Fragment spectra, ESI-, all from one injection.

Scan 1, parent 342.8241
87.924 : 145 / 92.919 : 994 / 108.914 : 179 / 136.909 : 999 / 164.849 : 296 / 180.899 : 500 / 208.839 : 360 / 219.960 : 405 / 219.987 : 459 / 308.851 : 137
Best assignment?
Reads as inorganic or metal-containing ion. Confidence 0.80. Observed at 124 s. Collision energy 40.

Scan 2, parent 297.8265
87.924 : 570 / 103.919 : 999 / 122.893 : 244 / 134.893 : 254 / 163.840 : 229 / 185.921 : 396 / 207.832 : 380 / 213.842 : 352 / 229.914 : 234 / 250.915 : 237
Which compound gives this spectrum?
Reads as inorganic or metal-containing ion. Confidence 0.80. Observed at 124 s. Collision energy 40.

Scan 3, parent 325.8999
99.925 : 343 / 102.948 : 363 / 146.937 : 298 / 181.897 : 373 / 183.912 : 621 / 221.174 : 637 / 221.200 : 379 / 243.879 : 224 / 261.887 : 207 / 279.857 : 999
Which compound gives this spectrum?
Reads as inorganic or metal-containing ion. Confidence 0.80. The spectrum may be mixed. Observed at 124 s. Collision energy 40.

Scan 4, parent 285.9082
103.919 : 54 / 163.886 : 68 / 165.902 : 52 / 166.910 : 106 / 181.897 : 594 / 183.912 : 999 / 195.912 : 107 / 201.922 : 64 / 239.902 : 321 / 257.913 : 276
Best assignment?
Reads as inorganic or metal-containing ion. Confidence 0.80. Observed at 124 s. Collision energy 40.

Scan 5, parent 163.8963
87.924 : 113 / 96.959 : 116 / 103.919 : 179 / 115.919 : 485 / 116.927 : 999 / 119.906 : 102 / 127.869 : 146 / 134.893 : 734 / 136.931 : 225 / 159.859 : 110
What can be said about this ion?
Reads as inorganic or metal-containing ion. Confidence 0.80. Observed at 124 s. Collision energy 40.

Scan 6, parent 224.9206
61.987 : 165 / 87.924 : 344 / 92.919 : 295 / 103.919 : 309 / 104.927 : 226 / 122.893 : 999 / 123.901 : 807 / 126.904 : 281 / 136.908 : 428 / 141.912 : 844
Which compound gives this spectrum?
Reads as inorganic or metal-containing ion. Confidence 0.80. The spectrum may be mixed. Observed at 124 s. Collision energy 40.

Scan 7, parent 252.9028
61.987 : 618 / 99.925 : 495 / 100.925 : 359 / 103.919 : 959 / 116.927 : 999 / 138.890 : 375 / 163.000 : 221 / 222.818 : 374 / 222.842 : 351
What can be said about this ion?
Reads as inorganic or metal-containing ion. Confidence 0.80. The spectrum may be mixed. Observed at 124 s. Collision energy 40.

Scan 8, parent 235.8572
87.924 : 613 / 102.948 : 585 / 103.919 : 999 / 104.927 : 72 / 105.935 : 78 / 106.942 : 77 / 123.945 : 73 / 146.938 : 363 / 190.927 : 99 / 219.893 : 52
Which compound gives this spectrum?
Reads as inorganic or metal-containing ion. Confidence 0.80. The spectrum may be mixed. Observed at 124 s. Collision energy 40.

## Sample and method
Sample origin: Edwardsiella tarda
Acquired on: Agilent 6470A
Material: Bacterial cells
Time: 5 h
Medium: M9 minimal medium
Strain: ATCC 15947
Treatment: exogenous L-arginine
Sample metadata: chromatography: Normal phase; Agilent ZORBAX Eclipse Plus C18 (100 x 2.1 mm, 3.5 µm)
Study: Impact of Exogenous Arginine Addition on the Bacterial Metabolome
